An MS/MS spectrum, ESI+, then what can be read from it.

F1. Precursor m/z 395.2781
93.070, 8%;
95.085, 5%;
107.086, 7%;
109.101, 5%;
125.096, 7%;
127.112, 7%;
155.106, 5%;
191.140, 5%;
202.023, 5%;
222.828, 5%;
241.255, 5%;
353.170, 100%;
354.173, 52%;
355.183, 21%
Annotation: Ion formula probably C23H39O5+. The call may need more than this one scan. Some main peaks are unassigned, so the spectrum may be mixed. It comes off at 8.6 min.

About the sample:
The study covers: Bacteria, Fungi
Instrument: Q Exactive Plus
Study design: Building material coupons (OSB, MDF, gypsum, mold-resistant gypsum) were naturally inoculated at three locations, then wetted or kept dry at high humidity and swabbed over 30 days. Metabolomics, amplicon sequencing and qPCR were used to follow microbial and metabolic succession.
Material: building material coupon swab
Setting: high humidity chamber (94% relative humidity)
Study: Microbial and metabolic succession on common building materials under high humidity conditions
